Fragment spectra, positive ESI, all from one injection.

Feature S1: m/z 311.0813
92.049=138 C6H6N+ (piece *c1ccc(N)cc1)
108.044=358 C6H6NO+
127.050=39
141.053=32
154.061=96 C6H8N3O2+ (piece *Nc1cc(OC)nc(OC)n1)
155.068=67
156.011=344 C6H6NO2S+ (piece *S(=O)(=O)c1ccc(N)cc1)
156.077=999 C6H10N3O2+ (piece *Nc1cc(OC)nc(OC)n1)
157.079=66
173.059=87
218.022=87 C6H8N3O4S+ (piece *S(=O)(=O)Nc1cc(OC)nc(OC)n1)
230.080=50
245.103=124 C12H13N4O2+ (loss of H2O2S)
311.081=163 C12H15N4O4S+ precursor
Call: [M+H]+ of C12H14N4O4S, probably Sulfadimethoxine, COc1cc(NS(=O)(=O)c2ccc(N)cc2)nc(OC)n1. Likely class: Benzene and substituted derivatives. (p = 0.79). Elutes at 3.9 min.
Structure candidates for C12H14N4O4S [M+H]+, most likely first: Sulfadimethoxine, COc1cc(NS(=O)(=O)c2ccc(N)cc2)nc(OC)n1, p=0.79 | sulphamoprine, COc1cc(OC)nc(NS(=O)(=O)c2ccc(N)cc2)n1, p=0.09 | Sulfadoxine, COc1ncnc(NS(=O)(=O)c2ccc(N)cc2)c1OC, p=0.05 | other, p=0.07

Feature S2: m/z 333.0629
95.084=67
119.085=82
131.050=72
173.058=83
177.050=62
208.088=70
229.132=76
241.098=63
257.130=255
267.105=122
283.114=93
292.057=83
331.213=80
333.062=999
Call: The ion is C12H14N4NaO4S+. Another ion of the same compound would help confirm this. Elutes at 3.9 min.

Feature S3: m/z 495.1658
251.070=65 C16H11O3+
259.084=68
353.114=53
367.131=56 C25H19O3+
377.117=64 C26H17O3+
381.116=71 C18H21O9+
395.125=154 C26H19O4+
413.138=267 C26H21O5+ (loss of CH6O4)
414.144=110
423.123=999 C27H19O5+ (loss of H8O4)
424.124=268
425.129=59
441.132=77 C27H21O6+ (loss of 3 H2O)
459.142=158 C27H23O7+ (loss of 2 H2O)
Call: Ion formula probably C27H27O9+. (p = 0.52). Elutes at 3.9 min.

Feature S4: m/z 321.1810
83.087=144
108.080=999 C7H10N+
109.085=122
126.091=471 C7H12NO+
136.076=699 C8H10NO+
150.091=950 C9H12NO+
151.093=107
168.101=716 C9H14NO2+
169.106=111
178.086=420 C10H12NO2+
196.096=106 C10H14NO3+
259.084=282
275.171=88
277.097=156
Call: Likely formula C17H24N2O4 ([M+H]+, ion C17H25N2O4+). (p = 0.87). Elutes at 4.0 min.

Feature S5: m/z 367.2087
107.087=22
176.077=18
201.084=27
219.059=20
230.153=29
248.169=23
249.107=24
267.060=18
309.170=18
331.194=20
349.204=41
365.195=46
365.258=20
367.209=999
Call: Ion formula probably C18H32NaO6+. This scan alone may not settle the call. Elutes at 4.1 min.

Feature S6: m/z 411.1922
117.033=45 C8H5O+
119.053=56
133.064=33
145.028=289 C9H5O2+
147.016=28
147.043=361 C9H7O2+ coumaroyl acylium
148.046=53
149.060=54 C9H9O2+
177.054=999 C10H9O3+ feruloyl acylium
178.056=112
237.106=37
248.130=49
265.155=42 C14H21N2O3+
323.057=29
Call: [M+H]+ of C23H26N2O5, probably COc1cc(C=CC(=O)NCCCCNC(=O)C=Cc2ccc(O)cc2)ccc1O. (p = 0.70). Elutes at 4.1 min.
Structure candidates for C23H26N2O5 [M+H]+, most likely first: COc1cc(C=CC(=O)NCCCCNC(=O)C=Cc2ccc(O)cc2)ccc1O, p=0.70 | Coumaroyl feruloylputrescine, COc1cc(C=CC(=O)N(CCCCN)C(=O)C=Cc2ccc(O)cc2)ccc1O, p=0.04 | other, p=0.26

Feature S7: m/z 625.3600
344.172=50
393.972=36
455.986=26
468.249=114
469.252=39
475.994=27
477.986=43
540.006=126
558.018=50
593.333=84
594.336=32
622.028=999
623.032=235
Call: The ion is C34H49N4O7+. This scan alone may not settle the call. Much of the strong signal is not assigned to this ion. Elutes at 4.2 min.

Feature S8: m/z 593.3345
166.088=51
271.147=48 C21H19+
343.168=516
344.173=999
345.178=433
346.184=84
367.204=57
383.178=51
468.250=518
469.254=329 C26H35N3O5+•
470.261=260 C26H36N3O5+
471.262=49
591.317=77
593.334=716 C33H45N4O6+ precursor
Call: Likely formula C33H44N4O6 ([M+H]+, ion C33H45N4O6+). Likely class: Tetrapyrroles and derivatives. (p = 0.86). Elutes at 4.2 min.
Structure candidates for C33H44N4O6 [M+H]+, most likely first: CCC1=C(C)C(=O)NC1CC1=NC(=Cc2[nH]c(CC3NC(=O)C(CC)C3C)c(C)c2CCC(=O)O)C(CCC(=O)O)=C1C (in silico), p=0.12 | CCC=C(C)C(Cc1[nH]c(C=C2N=C(CC3NC(=O)C(C)=C3CC)C(C)=C2CCC(=O)O)c(CCC(=O)O)c1C)NC=O, p=0.04 | other, p=0.84

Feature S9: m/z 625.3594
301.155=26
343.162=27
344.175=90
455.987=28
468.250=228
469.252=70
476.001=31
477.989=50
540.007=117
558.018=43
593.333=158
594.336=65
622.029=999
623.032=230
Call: The ion is C34H49N4O7+. This scan alone may not settle the call. Much of the strong signal is not assigned to this ion. Elutes at 4.2 min.

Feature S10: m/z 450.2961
93.068=77
110.070=362 C5H8N3+
111.078=66
112.089=61
147.117=108 C11H15+
150.089=70
156.076=322 C6H10N3O2+
171.118=59
404.293=384 C23H38N3O3+ (loss of CH2O2)
405.290=173
406.304=83 C23H40N3O3+ (loss of CO2)
407.300=66
448.213=58
450.295=999 C24H40N3O5+ precursor
Call: Ion formula probably C24H40N3O5+. Likely class: Carboxylic acids and derivatives. (p = 0.80). Elutes at 4.3 min.

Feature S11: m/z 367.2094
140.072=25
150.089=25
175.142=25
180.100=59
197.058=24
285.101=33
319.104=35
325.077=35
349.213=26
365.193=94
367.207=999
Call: Ion formula probably C18H32NaO6+. This scan alone may not settle the call. Elutes at 4.4 min.

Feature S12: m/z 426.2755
83.086=43 C6H11+
93.070=44 C7H9+
101.062=46
122.096=130 C8H12N+
126.092=100
144.103=49 C7H14NO2+
237.110=75
241.167=41
272.150=115
300.178=53
301.193=999 C23H25+
302.199=171
367.176=46
426.276=448 C25H36N3O3+ precursor
Call: Ion formula probably C25H36N3O3+. (p = 0.69). Elutes at 4.5 min.

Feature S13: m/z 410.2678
84.079=41
98.983=29
135.115=25
142.028=21
209.080=23
237.109=27
238.253=999 C16H32N+
239.255=121
256.265=179 C16H34NO+
257.266=58
336.233=37
392.262=45
393.280=33
410.266=53 C19H41NO6P+ precursor
Call: Likely formula C19H40NO6P ([M+H]+, ion C19H41NO6P+). This scan alone may not settle the call. (p = 0.73). Elutes at 6.0 min.

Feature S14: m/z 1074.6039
342.180=73
489.252=219
560.321=68
588.315=262
589.324=178
701.398=141
733.424=112
848.455=78
897.519=122
961.523=423
962.539=119
963.507=93 C54H71N6O8S+
1010.609=78
1074.602=999 C56H84N9O10S+ precursor
Call: [M+H]+ of C56H83N9O10S; a weak lead is Cyclolinopeptide C, CCC(C)C1NC(=O)C(CC[S+](C)[O-])NC(=O)C(C(C)CC)NC(=O)C(C(C)C)NC(=O)C(Cc2ccccc2)NC(=O)C(Cc2ccccc2)NC(=O)C2CCCN2C(=O)C2CCCN2C(=O)C(C(C)CC)NC1=O or something close to it. Likely class: Carboxylic acids and derivatives. This scan alone may not settle the call. (p = 0.51). Elutes at 6.0 min.
Structure candidates for C56H83N9O10S [M+H]+, most likely first: CCC(C)C1N=C(O)C(CC(C)C)N=C(O)C(CC[S+](C)[O-])N=C(O)C(C(C)CC)N=C(O)C(C(C)C)N=C(O)C(Cc2ccccc2)N=C(O)C(Cc2ccccc2)N=C(O)C2CCCN2C(=O)C2CCCN2C1=O, p=0.11 | Cyclolinopeptide C, CCC(C)C1NC(=O)C(CC[S+](C)[O-])NC(=O)C(C(C)CC)NC(=O)C(C(C)C)NC(=O)C(Cc2ccccc2)NC(=O)C(Cc2ccccc2)NC(=O)C2CCCN2C(=O)C2CCCN2C(=O)C(C(C)CC)NC1=O, p=0.10 | other, p=0.79

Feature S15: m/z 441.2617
95.084=37
98.984=446 H4O4P+
123.041=28
124.042=28
155.010=999 C3H8O5P+
159.118=34
161.130=31
173.020=96
229.047=51 C6H14O7P+
235.129=29
237.110=42
299.257=105 C18H35O3+
331.149=29
383.186=54
Call: Ion formula probably C20H42O8P+. (p = 0.57). Elutes at 6.2 min.

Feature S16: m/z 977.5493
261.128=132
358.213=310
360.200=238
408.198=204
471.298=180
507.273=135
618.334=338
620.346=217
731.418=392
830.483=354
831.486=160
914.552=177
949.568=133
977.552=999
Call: [M+H]+ of C51H76N8O9S; a weak lead is Cyclolinopeptide E, CCC(C)C1NC(=O)C(Cc2ccccc2)NC(=O)C(C(C)CC)NC(=O)C2CCCN2C(=O)C(Cc2ccccc2)NC(=O)C(C(C)C)NC(=O)C(C(C)CC)NC(=O)C(CC[S+](C)[O-])NC1=O or something close to it. Likely class: Carboxylic acids and derivatives. (p = 0.52). Elutes at 6.2 min.
Structure candidates for C51H76N8O9S [M+H]+, most likely first: CCC(C)C1N=C(O)C(Cc2ccccc2)N=C(O)C(CC(C)C)N=C(O)C2CCCN2C(=O)C(Cc2ccccc2)N=C(O)C(C(C)C)N=C(O)C(CC(C)C)N=C(O)C(CC[S+](C)[O-])N=C1O, p=0.30 | Cyclolinopeptide E, CCC(C)C1NC(=O)C(Cc2ccccc2)NC(=O)C(C(C)CC)NC(=O)C2CCCN2C(=O)C(Cc2ccccc2)NC(=O)C(C(C)C)NC(=O)C(C(C)CC)NC(=O)C(CC[S+](C)[O-])NC1=O, p=0.10 | other, p=0.60

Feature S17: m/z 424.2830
84.081=37
109.066=31
151.114=39
155.011=56 C3H8O5P+
181.083=30
223.094=32
237.107=35
252.269=999 C17H34N+
253.272=176
270.278=280 C17H36NO+
350.247=117
407.278=57
408.248=33
424.283=112 C20H43NO6P+ precursor
Call: Likely formula C20H42NO6P ([M+H]+, ion C20H43NO6P+). Likely class: Glycerophospholipids. (p = 0.87). Elutes at 6.3 min.

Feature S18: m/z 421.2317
109.104=82
121.099=73
135.117=60 C10H15+
146.981=457 C2H5NaO4P+
147.112=62
163.072=76
219.114=64
221.054=342 C6H15NaO5P+
237.107=60
321.146=579
322.149=95
400.333=57
419.185=102
421.232=999 C18H39NaO7P+ precursor
Call: The ion is C18H39NaO7P+. Likely class: Organic phosphoric acids and derivatives. (p = 0.99). Elutes at 6.7 min.

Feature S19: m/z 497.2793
123.044=69 C7H7O2+
137.056=30 C3H9N2O4+
195.098=40 C6H15N2O5+
207.099=45 C7H15N2O5+
209.078=57 C9H11N3O3+•
235.047=42 C9H7N4O4+
237.112=69
295.155=31 C16H23O5+
309.125=39 C15H21N2O3S+
441.218=337 C20H33N4O5S+ (loss of C4H8)
442.223=49
443.222=29
495.259=49
497.281=999 C24H41N4O5S+ precursor
Call: Tentatively Cc1c(C)c(S(=O)(=O)NC(N)=NCCCC(N)C(=O)OC(C)(C)C)c(C)c2c1OC(C)(C)CC2 (C24H40N4O5S, [M+H]+). This scan alone may not settle the call. (p = 0.53). Elutes at 8.0 min.
Structure candidates for C24H40N4O5S [M+H]+, most likely first: Cc1c(C)c(S(=O)(=O)NC(N)=NCCCC(N)C(=O)OC(C)(C)C)c(C)c2c1OC(C)(C)CC2, p=0.53 | other, p=0.47

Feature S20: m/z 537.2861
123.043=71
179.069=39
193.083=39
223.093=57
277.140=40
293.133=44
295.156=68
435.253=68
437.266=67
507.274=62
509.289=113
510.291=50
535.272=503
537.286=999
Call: Ion formula probably C33H37N4O3+. Elutes at 8.5 min.

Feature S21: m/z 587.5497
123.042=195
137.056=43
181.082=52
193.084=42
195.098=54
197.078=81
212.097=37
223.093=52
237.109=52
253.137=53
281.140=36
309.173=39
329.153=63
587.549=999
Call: Ion formula probably C36H72N2NaO2+. Another ion of the same compound would help confirm this. Elutes at 9.0 min.

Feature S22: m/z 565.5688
123.041=52
123.080=51 C8H11O+
184.890=63
211.093=72
237.110=57
249.108=63
281.297=225
282.281=999
283.282=196
299.307=113 C18H39N2O+
309.326=173 C20H41N2+
310.312=971 C20H40NO+
311.319=212
327.338=280 C20H43N2O+
Call: The ion is C36H73N2O2+. Likely class: Fatty Acyls. This scan alone may not settle the call. (p = 0.98). Elutes at 9.1 min.

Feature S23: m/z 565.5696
123.042=37
181.082=44
237.110=46
281.295=128 C18H37N2+
282.280=999 C18H36NO+
283.282=162
299.307=207 C18H39N2O+
300.308=53
309.326=169 C20H41N2+
310.311=952 C20H40NO+
311.317=184
327.335=218 C20H43N2O+
328.343=46
565.567=131 C36H73N2O2+ precursor
Call: [M+H]+ of C36H72N2O2; probably N-[2-(hexadecanoylamino)ethyl]octadecanamide, CCCCCCCCCCCCCCCCCC(=O)NCCNC(=O)CCCCCCCCCCCCCCC or a near isomer. (p = 0.72). Elutes at 9.3 min.
Structure candidates for C36H72N2O2 [M+H]+, most likely first: N-[2-(hexadecanoylamino)ethyl]octadecanamide, CCCCCCCCCCCCCCCCCC(=O)NCCNC(=O)CCCCCCCCCCCCCCC, p=0.72 | other, p=0.28

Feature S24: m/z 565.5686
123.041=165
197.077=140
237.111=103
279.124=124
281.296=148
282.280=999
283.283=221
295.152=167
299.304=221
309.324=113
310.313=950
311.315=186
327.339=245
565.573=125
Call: Ion formula probably C36H73N2O2+. This scan alone may not settle the call. Elutes at 9.6 min.

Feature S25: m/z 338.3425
83.086=899 C6H11+
93.070=584 C7H9+
95.086=743 C7H11+
97.064=587 C6H9O+
97.100=884 C7H13+
107.085=556 C8H11+
109.102=424 C8H13+
111.080=555 C7H11O+
121.101=612 C9H13+
135.117=999 C10H15+
149.132=566 C11H17+
163.149=419 C12H19+
303.305=426 C22H39+ (loss of H2O + NH3)
338.342=419 C22H44NO+ precursor
Call: Likely formula C22H43NO ([M+H]+, ion C22H44NO+). Likely class: Fatty Acyls. (p = 0.95). Elutes at 9.7 min.

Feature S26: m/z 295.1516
123.041=118 C5H8NaO2+
155.070=47 C8H11O3+
179.068=999 C8H12NaO3+
180.069=133
181.082=74 C8H14NaO3+
195.102=168 C11H15O3+
205.153=43
221.114=47 C11H18NaO3+ (loss of C3H6O2)
223.096=54
235.094=223 C11H16NaO4+ (loss of C3H8O)
237.110=813 C11H18NaO4+ (loss of C3H6O)
293.133=87
293.172=75
295.151=168 C14H24NaO5+ precursor
Call: Ion formula probably C14H24NaO5+. (p = 0.80). Elutes at 9.8 min.
Structure candidates for C14H24O5 [M+Na]+, most likely first: 1,2-bis[(4S)-2,2-dimethyl-1,3-dioxolan-4-yl]but-3-en-2-ol, C=CC(O)(CC1COC(C)(C)O1)C1COC(C)(C)O1, p=0.16 | other, p=0.84

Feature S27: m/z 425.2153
123.039=228
163.074=139 C8H12NaO2+
179.068=405 C8H12NaO3+
181.082=316
183.063=135 C7H12NaO4+
195.099=232 C9H16NaO3+
209.079=130 C9H14NaO4+
223.094=301 C10H16NaO4+
237.109=999 C11H18NaO4+
251.124=128 C12H20NaO4+
295.152=397
296.151=121
423.198=233
423.237=278
Call: Likely formula C20H34O8 ([M+Na]+, ion C20H34NaO8+). (p = 0.87). Elutes at 9.8 min.

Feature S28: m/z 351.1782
121.066=88 C8H9O+
123.042=161 C5H8NaO2+
179.069=200 C10H11O3+
181.085=92
193.082=103
223.092=98
235.095=845 C11H16NaO4+
236.094=117
237.111=300
291.158=211
293.137=999
294.145=90
349.170=139
351.178=451 C17H28NaO6+ precursor
Call: Likely formula C17H28O6 ([M+Na]+, ion C17H28NaO6+). (p = 0.84). Elutes at 10.0 min.

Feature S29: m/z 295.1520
90.975=60
123.044=141 C7H7O2+
161.097=41
179.067=867 C8H12NaO3+
181.080=60
195.099=158 C9H16NaO3+
196.103=57
221.112=57
235.094=175 C11H16NaO4+ (loss of C3H8O)
235.131=73 C12H20NaO3+ (loss of C2H4O2)
237.109=999 C11H18NaO4+ (loss of C3H6O)
238.115=79
293.136=71
295.150=113 C14H24NaO5+ precursor
Call: Ion formula probably C14H24NaO5+. (p = 0.80). Elutes at 10.3 min.
Structure candidates for C14H24O5 [M+Na]+, most likely first: 1,2-bis[(4S)-2,2-dimethyl-1,3-dioxolan-4-yl]but-3-en-2-ol, C=CC(O)(CC1COC(C)(C)O1)C1COC(C)(C)O1, p=0.16 | other, p=0.84

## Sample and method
Source: Ceratotherium simum simum
Instrument: maXis
Preparation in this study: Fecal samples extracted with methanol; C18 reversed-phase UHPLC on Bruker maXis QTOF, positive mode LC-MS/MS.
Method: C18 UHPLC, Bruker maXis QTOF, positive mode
Material: feces
Extract: methanol
Project: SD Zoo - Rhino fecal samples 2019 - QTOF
Keywords: rhino, transition, fecal metabolome
MassIVE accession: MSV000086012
